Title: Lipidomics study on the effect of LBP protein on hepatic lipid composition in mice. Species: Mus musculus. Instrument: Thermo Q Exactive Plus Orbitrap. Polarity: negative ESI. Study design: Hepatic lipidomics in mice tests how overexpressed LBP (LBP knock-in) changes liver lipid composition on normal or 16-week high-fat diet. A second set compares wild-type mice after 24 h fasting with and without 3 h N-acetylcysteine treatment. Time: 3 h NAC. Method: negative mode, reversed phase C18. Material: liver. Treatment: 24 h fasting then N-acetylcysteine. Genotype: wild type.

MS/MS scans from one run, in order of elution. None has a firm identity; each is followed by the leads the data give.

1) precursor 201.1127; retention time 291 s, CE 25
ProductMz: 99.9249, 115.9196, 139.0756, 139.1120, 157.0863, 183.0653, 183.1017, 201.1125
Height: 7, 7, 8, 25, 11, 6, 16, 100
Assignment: [M-H]- of C10H18O4; a weak lead is Sebacic acid, O=C(O)CCCCCCCCC(=O)O or something close to it. Likely class: Fatty Acyls. The spectrum may be mixed.
Possible structures for C10H18O4 [M-H]- (probability): 0.25 Sebacic acid, O=C(O)CCCCCCCCC(=O)O; 0.75 none of these
Assigned peaks: 139.0756 = C8H11O2- loss of C2H6O2; 139.1120 = C9H15O- loss of CH2O3; 157.0863 = C8H13O3- loss of C2H4O; 183.1017 = C10H15O3- loss of H2O; 201.1125 = C10H17O4- precursor

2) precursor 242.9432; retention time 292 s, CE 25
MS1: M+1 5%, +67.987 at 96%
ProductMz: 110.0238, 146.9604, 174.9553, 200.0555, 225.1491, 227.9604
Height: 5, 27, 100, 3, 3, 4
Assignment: Reads as inorganic or metal-containing ion. This scan alone may not settle the call.

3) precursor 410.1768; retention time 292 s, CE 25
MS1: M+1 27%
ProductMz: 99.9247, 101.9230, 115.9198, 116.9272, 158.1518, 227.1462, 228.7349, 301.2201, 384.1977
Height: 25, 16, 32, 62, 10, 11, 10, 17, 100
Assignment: Likely iron adduct ion: FeC17H37NO4Cl-.

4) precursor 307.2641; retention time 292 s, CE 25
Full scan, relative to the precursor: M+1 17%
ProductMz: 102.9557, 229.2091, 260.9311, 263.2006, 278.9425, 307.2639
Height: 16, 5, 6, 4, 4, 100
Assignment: Best ion formula, uncertain: C20H35O2-. This scan alone may not settle the call.

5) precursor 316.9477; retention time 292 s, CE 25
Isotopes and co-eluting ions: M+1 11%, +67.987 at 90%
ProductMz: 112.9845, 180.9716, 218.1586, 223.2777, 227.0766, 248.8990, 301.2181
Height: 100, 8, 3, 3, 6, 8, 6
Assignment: Reads as inorganic or metal-containing ion.

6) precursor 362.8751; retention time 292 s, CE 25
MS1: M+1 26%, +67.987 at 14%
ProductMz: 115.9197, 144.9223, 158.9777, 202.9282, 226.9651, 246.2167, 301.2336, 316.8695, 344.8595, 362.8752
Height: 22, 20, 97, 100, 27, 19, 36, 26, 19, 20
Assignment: Reads as inorganic or metal-containing ion.

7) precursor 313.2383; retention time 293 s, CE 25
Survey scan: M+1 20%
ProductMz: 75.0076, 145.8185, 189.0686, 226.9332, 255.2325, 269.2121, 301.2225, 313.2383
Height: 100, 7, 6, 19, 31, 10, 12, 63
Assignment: C18H33O4-; most likely C18H34O4 as [M-H]-. No structure assigned.

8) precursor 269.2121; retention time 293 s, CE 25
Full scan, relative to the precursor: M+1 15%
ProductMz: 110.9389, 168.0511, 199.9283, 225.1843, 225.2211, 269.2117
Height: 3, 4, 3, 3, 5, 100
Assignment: Best ion formula, uncertain: C16H29O3-.

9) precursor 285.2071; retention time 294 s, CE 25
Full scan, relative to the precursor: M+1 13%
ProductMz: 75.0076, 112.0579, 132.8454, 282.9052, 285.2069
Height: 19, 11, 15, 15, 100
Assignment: Best ion formula, uncertain: C16H29O4-.

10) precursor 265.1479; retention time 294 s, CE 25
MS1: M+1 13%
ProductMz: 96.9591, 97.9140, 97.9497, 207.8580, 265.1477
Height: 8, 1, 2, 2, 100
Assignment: Best ion formula, uncertain: C12H25O4S-.
Possible structures for C12H26O4S [M-H]- (probability): 0.30 Dodecyl sulfate, CCCCCCCCCCCCOS(=O)(=O)O; 0.70 none of these
Assigned peaks: 96.9591 = HO4S-; 265.1477 = C12H25O4S- precursor

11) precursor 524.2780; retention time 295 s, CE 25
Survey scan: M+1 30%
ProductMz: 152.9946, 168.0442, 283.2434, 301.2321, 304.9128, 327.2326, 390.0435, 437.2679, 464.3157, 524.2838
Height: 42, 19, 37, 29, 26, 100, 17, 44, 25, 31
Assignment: Ion formula C27H43NO7P-; adduct and structure open. This scan alone may not settle the call.

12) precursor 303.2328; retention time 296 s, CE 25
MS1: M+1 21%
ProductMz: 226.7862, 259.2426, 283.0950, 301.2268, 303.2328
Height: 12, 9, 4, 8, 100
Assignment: Ion formula C20H31O2-; adduct and structure open. This scan alone may not settle the call.

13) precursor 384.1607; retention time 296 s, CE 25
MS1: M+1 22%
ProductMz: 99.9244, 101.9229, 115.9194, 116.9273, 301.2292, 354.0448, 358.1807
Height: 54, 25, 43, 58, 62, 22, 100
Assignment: Likely iron adduct ion: FeC18H32O5-.

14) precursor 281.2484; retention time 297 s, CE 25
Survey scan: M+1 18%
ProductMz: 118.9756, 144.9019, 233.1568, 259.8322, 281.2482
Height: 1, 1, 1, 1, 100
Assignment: Best ion formula, uncertain: C18H33O2-.

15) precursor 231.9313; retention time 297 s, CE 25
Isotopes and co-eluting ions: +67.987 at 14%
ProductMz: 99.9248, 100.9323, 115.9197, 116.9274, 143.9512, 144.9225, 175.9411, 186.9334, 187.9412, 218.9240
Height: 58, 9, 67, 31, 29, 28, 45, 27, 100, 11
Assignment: Reads as inorganic or metal-containing ion.

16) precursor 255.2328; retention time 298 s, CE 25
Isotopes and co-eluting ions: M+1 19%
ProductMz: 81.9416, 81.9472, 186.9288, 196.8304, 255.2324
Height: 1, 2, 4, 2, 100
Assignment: Best ion formula, uncertain: C16H31O2-.

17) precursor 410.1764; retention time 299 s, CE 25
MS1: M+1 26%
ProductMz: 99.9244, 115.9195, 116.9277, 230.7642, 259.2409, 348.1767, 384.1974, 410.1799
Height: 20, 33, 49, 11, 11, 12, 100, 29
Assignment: Likely iron adduct ion: FeC17H37NO4Cl-.

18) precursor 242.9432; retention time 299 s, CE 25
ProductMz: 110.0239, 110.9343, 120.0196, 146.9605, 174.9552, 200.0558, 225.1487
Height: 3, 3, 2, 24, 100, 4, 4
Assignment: Reads as inorganic or metal-containing ion. This scan alone may not settle the call. The spectrum may be mixed.

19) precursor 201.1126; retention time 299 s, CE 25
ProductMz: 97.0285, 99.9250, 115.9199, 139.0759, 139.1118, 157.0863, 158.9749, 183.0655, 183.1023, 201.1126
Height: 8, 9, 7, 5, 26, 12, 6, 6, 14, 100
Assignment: [M-H]- of C10H18O4; a weak lead is Sebacic acid, O=C(O)CCCCCCCCC(=O)O or something close to it. This scan alone may not settle the call. The spectrum may be mixed.
Possible structures for C10H18O4 [M-H]- (probability): 0.39 Sebacic acid, O=C(O)CCCCCCCCC(=O)O; 0.61 none of these
Assigned peaks: 97.0285 = C5H5O2-; 139.0759 = C8H11O2- loss of C2H6O2; 139.1118 = C9H15O- loss of CH2O3; 157.0863 = C8H13O3- loss of C2H4O; 183.1023 = C10H15O3- loss of H2O; 201.1126 = C10H17O4- precursor

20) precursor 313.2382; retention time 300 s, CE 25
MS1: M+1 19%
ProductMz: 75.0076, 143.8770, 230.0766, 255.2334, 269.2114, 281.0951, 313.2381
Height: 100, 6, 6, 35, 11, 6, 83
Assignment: C18H33O4-; most likely C18H34O4 as [M-H]-. No structure assigned.

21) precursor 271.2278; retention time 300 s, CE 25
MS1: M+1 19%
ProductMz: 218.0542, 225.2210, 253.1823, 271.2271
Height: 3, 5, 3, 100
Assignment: Ion formula C16H31O3-; adduct and structure open. This scan alone may not settle the call.

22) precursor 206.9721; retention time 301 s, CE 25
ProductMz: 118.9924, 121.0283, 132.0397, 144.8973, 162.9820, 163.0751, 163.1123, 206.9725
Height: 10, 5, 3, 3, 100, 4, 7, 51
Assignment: Mass differences fit CO2 to 162.9820. No formula scored well. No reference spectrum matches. The spectrum may be mixed.

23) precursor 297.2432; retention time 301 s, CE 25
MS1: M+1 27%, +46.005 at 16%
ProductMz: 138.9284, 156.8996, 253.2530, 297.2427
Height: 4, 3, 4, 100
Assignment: Best ion formula, uncertain: C18H33O3-.

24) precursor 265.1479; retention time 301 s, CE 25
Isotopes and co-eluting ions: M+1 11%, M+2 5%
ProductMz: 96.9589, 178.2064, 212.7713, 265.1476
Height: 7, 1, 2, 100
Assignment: Best ion formula, uncertain: C12H25O4S-.

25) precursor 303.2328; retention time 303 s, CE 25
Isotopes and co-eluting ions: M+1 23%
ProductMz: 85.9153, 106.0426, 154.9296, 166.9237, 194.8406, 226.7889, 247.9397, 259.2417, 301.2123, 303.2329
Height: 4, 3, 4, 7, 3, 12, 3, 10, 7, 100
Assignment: Best ion formula, uncertain: C20H31O2-. This scan alone may not settle the call.

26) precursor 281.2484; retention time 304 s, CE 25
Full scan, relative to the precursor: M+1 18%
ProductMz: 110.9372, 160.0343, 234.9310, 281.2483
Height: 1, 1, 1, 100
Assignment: Best ion formula, uncertain: C18H33O2-.

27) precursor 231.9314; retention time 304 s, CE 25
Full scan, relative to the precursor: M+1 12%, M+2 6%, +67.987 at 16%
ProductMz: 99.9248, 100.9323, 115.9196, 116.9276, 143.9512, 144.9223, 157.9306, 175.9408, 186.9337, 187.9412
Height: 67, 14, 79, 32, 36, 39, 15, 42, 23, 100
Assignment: Reads as inorganic or metal-containing ion.

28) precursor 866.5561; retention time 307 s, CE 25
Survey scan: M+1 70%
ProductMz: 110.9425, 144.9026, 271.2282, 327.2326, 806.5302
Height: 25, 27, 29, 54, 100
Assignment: Best ion formula, uncertain: C47H81NO11P-.

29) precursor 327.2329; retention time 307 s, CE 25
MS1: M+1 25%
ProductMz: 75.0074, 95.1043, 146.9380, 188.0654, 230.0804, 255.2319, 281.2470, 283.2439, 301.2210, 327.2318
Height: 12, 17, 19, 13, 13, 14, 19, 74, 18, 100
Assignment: C22H31O2-; most likely C22H32O2 as [M-H]-. No structure assigned.

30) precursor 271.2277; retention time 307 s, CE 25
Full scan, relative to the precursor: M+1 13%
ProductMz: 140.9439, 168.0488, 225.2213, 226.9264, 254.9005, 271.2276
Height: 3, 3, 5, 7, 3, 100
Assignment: Ion formula C16H31O3-; adduct and structure open. This scan alone may not settle the call.

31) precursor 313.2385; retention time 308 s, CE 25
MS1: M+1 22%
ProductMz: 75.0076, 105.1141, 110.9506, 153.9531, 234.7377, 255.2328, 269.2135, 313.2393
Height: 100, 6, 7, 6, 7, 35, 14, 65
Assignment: Best ion formula, uncertain: C18H33O4-. This scan alone may not settle the call.

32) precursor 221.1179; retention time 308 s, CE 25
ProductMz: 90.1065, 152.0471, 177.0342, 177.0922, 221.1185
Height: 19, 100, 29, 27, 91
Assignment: Best ion formula, uncertain: C13H17O3-. The spectrum may be mixed.
Assigned peaks: 152.0471 = C8H8O3-•; 177.0922 = C11H13O2- loss of C2H4O; 221.1185 = C13H17O3- precursor

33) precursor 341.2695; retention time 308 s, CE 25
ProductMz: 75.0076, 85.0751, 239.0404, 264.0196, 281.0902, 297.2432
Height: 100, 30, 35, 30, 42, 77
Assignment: Best ion formula, uncertain: C20H37O4-. This scan alone may not settle the call. The spectrum may be mixed.

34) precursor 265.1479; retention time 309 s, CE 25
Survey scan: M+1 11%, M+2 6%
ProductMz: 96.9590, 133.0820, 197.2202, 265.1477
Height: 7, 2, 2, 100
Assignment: Best ion formula, uncertain: C12H25O4S-.
Possible structures for C12H26O4S [M-H]- (probability): 0.28 Dodecyl sulfate, CCCCCCCCCCCCOS(=O)(=O)O; 0.72 none of these
Assigned peaks: 96.9590 = HO4S-; 265.1477 = C12H25O4S- precursor
